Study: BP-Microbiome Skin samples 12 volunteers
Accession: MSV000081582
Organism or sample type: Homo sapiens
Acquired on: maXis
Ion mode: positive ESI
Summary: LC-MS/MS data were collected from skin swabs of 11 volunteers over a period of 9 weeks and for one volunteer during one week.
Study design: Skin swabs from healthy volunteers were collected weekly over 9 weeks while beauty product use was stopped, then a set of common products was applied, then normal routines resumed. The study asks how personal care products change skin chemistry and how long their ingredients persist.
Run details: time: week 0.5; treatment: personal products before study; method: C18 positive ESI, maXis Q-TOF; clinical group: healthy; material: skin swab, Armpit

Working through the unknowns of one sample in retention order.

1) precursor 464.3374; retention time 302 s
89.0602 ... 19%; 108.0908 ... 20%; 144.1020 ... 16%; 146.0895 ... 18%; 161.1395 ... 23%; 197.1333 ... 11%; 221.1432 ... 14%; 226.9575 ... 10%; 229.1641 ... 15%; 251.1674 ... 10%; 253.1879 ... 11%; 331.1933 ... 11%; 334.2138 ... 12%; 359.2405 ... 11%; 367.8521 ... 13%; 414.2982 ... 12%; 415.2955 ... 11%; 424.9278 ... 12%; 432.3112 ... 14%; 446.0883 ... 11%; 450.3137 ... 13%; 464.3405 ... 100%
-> Best ion formula, uncertain: C27H46NO5+.

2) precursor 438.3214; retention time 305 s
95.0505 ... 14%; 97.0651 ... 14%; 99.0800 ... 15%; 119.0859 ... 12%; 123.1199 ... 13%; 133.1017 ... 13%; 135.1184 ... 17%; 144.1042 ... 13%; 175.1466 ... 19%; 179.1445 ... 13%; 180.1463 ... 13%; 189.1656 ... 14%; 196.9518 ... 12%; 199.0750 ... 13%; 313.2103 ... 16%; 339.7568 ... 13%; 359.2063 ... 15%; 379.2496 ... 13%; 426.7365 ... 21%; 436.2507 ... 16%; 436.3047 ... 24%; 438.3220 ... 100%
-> Best ion formula, uncertain: C25H44NO5+.

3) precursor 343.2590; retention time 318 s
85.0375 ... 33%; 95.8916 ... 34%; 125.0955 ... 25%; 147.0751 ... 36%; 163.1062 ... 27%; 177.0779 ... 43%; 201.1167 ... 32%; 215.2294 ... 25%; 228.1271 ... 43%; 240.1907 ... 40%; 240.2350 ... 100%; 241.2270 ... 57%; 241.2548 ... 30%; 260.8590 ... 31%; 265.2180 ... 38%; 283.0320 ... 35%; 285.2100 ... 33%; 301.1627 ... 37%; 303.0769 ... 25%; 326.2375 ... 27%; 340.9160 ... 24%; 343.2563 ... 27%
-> Best ion formula, uncertain: C18H35N2O4+. This scan alone may not settle the call. Some main peaks are unassigned, so the spectrum may be mixed.

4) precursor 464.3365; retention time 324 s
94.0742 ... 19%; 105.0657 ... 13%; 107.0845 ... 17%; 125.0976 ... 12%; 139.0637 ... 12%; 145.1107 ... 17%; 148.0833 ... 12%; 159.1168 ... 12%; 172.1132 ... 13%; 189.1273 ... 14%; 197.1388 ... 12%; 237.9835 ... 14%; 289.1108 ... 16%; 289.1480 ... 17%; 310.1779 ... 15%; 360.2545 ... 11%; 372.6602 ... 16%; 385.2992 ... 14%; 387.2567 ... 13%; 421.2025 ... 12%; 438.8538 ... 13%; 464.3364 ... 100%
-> Best ion formula, uncertain: C27H46NO5+. This scan alone may not settle the call.

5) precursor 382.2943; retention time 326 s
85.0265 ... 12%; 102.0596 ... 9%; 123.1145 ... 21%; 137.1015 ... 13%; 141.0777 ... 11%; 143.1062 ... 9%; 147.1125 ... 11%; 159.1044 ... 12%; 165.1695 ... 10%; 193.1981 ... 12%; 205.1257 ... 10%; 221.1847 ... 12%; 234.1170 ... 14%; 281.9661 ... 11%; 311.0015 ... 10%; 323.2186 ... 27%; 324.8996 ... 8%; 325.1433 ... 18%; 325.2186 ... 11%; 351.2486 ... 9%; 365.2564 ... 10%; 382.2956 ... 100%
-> Best ion formula, uncertain: C22H40NO4+.

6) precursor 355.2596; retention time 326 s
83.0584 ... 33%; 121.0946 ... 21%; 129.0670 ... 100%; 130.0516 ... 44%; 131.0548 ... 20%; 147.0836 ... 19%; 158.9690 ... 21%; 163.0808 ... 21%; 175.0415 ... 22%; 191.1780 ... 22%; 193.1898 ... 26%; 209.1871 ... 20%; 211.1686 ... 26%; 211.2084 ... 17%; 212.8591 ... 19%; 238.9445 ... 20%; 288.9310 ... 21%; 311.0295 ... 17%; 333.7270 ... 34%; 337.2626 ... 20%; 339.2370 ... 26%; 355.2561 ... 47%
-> Composition C19H35N2O4+; not identified further. This scan alone may not settle the call. Some main peaks are unassigned, so the spectrum may be mixed.

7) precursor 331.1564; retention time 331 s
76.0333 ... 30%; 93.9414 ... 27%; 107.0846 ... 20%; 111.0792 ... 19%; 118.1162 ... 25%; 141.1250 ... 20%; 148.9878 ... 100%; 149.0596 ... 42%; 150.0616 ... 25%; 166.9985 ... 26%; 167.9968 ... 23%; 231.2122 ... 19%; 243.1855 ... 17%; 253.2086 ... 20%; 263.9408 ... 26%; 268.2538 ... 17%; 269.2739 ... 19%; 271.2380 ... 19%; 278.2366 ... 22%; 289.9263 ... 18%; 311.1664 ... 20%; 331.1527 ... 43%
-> Unknown.

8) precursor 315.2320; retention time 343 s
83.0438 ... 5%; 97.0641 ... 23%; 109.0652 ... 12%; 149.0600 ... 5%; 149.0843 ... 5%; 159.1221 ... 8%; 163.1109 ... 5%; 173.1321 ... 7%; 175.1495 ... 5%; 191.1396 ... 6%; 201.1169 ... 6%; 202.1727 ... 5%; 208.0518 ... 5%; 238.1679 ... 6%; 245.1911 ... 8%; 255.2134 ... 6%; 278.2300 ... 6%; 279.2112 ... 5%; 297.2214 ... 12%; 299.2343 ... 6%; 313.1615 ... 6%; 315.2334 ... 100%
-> Composition C21H31O2+; not identified further.
